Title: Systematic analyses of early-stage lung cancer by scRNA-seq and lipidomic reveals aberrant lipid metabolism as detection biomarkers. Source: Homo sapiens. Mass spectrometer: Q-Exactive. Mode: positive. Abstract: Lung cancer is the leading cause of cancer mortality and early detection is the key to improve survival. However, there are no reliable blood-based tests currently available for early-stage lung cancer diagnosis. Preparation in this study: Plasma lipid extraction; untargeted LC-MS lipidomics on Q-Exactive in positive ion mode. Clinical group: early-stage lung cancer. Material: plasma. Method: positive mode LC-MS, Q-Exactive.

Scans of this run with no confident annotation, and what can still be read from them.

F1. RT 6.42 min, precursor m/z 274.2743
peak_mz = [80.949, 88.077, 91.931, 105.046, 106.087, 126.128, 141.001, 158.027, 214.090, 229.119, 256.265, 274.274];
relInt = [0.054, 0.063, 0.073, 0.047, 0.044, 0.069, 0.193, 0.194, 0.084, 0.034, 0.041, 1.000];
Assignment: Composition C16H36NO2+; not identified further.

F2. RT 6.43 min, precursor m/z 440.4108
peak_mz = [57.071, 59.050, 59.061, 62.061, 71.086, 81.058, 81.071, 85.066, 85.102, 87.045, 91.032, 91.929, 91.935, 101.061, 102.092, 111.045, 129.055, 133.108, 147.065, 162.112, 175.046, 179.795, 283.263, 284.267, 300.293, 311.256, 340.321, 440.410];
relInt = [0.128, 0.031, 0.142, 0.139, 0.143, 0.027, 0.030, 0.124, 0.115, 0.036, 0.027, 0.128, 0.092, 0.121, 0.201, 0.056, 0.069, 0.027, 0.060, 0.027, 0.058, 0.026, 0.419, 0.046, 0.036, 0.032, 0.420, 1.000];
label = ["C4H9+", "C3H7O+", "", "C2H8NO+", "C5H11+", "", "C6H9+", "C5H9O+", "C6H13+", "C4H7O2+", "", "", "", "C5H9O2+", "C5H12NO+", "C6H7O2+", "C6H9O3+", "", "", "C7H16NO3+", "", "", "C18H35O2+", "", "C18H38NO2+", "C19H35O3+", "C21H42NO2+", "C27H54NO3+ precursor"]
Assignment: Likely formula C27H53NO3 ([M+H]+, ion C27H54NO3+). A better scan would help confirm this.
Ranked candidates for C27H53NO3 [M+H]+: CCCCCCCCCCCCCCCC(=O)OCCN1C(C)(C)CC(O)CC1(C)C (in silico), p=0.18; none of these, p=0.82

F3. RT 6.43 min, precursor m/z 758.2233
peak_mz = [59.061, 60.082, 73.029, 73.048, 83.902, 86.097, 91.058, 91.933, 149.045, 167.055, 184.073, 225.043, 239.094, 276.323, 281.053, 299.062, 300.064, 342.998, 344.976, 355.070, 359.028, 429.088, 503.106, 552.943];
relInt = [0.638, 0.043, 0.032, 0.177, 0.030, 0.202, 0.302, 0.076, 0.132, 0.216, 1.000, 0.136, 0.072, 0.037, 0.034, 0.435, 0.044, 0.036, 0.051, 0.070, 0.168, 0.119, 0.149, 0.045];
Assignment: Reads as siloxane background ion. A better scan would help confirm this.

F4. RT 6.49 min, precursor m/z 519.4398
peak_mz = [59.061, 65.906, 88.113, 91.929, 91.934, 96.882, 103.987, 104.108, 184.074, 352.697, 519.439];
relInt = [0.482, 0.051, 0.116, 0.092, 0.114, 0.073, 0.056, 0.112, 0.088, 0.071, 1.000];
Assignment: Composition C31H60NaO4+; not identified further. Another ion of the same compound would help confirm this.

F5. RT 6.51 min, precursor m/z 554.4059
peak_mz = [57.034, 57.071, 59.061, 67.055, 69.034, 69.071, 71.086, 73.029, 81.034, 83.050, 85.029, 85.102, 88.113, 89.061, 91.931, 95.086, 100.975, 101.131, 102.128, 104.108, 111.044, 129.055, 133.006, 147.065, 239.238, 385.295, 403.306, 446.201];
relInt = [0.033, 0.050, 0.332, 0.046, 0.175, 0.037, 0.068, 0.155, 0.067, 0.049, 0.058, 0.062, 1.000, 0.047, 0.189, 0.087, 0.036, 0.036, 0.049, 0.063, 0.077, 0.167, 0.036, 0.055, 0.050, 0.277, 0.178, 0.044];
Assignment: Fragments with one fitting formula: 104.108 C5H14NO+, 95.086 C7H11+, 88.113 C5H14N+, 85.102 C6H13+, 85.029 C4H5O2+, 73.029 C3H5O2+, 71.086 C5H11+, 59.061 C2H7N2+, 57.071 C4H9+.

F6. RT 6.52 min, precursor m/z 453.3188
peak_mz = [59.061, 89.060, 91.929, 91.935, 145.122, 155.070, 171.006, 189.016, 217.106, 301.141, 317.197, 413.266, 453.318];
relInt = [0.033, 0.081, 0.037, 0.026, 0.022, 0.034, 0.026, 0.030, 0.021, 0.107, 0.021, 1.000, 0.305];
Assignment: Tentative composition C24H46NaO6+. A better scan would help confirm this. Much of the strong signal is not assigned to this ion.

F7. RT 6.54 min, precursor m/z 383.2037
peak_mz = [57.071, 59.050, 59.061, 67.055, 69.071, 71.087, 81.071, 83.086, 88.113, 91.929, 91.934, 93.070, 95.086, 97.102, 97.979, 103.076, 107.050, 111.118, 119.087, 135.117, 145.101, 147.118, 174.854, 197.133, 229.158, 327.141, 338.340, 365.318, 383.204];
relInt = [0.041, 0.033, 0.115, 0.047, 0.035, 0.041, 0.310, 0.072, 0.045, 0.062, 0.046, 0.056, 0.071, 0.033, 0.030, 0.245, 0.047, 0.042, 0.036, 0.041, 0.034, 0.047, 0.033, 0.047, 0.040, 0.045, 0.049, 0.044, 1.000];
label = ["C4H9+ (*CCCC)", "C3H7O+", "", "C5H7+", "C5H9+", "C5H11+", "C6H9+", "C6H11+", "", "", "", "C7H9+", "C7H11+", "C7H13+", "", "C5H11O2+ (*C(=O)OCCCC)", "C7H7O+", "C8H15+", "C9H11+", "C10H15+", "C11H13+", "C11H15+", "", "", "", "C14H24NaO7+", "", "", "C18H32NaO7+ precursor"]
Assignment: Likely Tributyl citrate, CCCCOC(=O)CC(O)(CC(=O)OCCCC)C(=O)OCCCC (C18H32O7, [M+Na]+).
Ranked candidates for C18H32O7 [M+Na]+: Tributyl citrate, CCCCOC(=O)CC(O)(CC(=O)OCCCC)C(=O)OCCCC, p=0.75; none of these, p=0.25

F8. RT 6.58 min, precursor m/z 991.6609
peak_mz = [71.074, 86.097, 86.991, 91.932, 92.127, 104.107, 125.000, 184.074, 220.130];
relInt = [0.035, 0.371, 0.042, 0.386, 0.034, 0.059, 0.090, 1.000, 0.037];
label = ["", "C5H12N+", "", "", "", "C5H14NO+", "", "C5H15NO4P+", ""]
Assignment: Likely the lipid LPC 16:0 (C24H50NO7P, [2M+H]+). Another ion of the same compound would help confirm this.

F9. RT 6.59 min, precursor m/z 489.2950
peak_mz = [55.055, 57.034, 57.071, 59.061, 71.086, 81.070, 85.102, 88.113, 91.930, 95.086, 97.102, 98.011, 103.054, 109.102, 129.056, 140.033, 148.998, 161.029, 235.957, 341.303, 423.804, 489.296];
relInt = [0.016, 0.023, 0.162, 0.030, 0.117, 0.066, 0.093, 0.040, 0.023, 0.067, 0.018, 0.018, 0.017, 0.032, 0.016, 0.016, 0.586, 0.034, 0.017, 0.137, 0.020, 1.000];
label = ["", "", "C4H9+", "", "C5H11+", "C6H9+", "C6H13+", "", "", "C7H11+", "", "", "", "C8H13+", "", "", "C2H7NaO4P+", "", "", "C21H41O3+", "", "C23H47NaO7P+ precursor"]
Assignment: Likely formula C23H47O7P ([M+Na]+, ion C23H47NaO7P+).
Ranked candidates for C23H47O7P [M+Na]+: CCCCCCCCCCCCCCCCCC(=O)OCC(O)COP(=O)(OC)OC (in silico), p=0.13; CCCCCCCCCCCCCCCCCC(=O)OCC(O)COP(=O)(O)OCC (in silico), p=0.07; none of these, p=0.80

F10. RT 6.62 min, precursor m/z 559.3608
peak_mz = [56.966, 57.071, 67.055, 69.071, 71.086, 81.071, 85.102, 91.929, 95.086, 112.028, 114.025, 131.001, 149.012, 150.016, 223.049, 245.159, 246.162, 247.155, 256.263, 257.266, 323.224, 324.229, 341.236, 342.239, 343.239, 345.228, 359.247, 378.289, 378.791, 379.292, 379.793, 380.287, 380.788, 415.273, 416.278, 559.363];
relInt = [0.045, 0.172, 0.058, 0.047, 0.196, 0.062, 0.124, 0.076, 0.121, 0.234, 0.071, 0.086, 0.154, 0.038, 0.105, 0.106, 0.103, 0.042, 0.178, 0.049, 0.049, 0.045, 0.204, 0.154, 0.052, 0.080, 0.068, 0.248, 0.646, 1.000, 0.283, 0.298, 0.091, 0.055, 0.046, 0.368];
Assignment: Fragments with one fitting formula: 95.086 C7H11+, 85.102 C6H13+, 81.071 C6H9+, 71.086 C5H11+, 67.055 C5H7+, 57.071 C4H9+.

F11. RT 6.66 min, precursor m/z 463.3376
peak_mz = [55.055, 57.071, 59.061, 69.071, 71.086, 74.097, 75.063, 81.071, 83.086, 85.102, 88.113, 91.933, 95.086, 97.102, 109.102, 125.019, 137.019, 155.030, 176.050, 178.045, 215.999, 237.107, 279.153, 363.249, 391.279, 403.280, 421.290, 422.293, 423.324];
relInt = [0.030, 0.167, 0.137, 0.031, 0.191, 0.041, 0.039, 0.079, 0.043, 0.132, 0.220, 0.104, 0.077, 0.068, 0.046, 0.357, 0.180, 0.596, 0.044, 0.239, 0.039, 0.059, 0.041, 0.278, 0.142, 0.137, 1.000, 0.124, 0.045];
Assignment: Mass differences fit C3H6 to 421.290. Fragments with one fitting formula: 97.102 C7H13+, 95.086 C7H11+, 88.113 C5H14N+, 85.102 C6H13+, 81.071 C6H9+, 71.086 C5H11+, 59.061 C2H7N2+, 57.071 C4H9+.

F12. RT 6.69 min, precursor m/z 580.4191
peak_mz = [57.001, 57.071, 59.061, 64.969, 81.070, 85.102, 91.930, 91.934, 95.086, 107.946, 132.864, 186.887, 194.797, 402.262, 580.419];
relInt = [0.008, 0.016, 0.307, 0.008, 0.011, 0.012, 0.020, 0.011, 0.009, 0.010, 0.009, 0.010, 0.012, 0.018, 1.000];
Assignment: Composition C31H59NNaO7+; not identified further. Another ion of the same compound would help confirm this.

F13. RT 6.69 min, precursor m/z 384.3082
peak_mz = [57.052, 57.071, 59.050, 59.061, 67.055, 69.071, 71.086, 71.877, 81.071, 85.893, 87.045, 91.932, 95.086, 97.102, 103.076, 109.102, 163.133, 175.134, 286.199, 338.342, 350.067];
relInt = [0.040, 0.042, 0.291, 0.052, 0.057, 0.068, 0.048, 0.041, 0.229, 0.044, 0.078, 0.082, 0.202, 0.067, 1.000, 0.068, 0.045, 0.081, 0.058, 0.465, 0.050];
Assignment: Fragments with one fitting formula: 97.102 C7H13+, 95.086 C7H11+, 87.045 C4H7O2+, 81.071 C6H9+, 69.071 C5H9+, 67.055 C5H7+, 59.061 C2H7N2+, 59.050 C3H7O+.

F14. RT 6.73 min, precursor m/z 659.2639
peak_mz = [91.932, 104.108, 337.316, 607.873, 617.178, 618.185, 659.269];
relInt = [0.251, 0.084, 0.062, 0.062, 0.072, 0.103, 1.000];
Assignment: Tentative composition C33H50KO7P2+. Another ion of the same compound would help confirm this.

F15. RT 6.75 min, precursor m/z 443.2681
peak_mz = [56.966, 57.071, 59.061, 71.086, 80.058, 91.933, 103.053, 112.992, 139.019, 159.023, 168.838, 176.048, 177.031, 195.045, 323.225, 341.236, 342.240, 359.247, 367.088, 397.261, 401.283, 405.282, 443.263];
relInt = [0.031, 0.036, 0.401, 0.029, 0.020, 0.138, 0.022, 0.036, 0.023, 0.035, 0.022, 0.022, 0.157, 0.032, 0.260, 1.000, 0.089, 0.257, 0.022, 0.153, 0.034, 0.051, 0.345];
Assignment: Fragments with one fitting formula: 59.061 C2H7N2+. Formula candidates: C21H39N4O4S+, score 0.16.

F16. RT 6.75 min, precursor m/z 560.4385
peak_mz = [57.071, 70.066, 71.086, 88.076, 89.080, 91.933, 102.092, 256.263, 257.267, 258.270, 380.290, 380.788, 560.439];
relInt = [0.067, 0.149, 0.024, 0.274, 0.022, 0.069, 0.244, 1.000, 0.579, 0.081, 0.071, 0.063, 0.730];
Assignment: Fragments with one fitting formula: 88.076 C4H10NO+, 70.066 C4H8N+, 57.071 C4H9+.
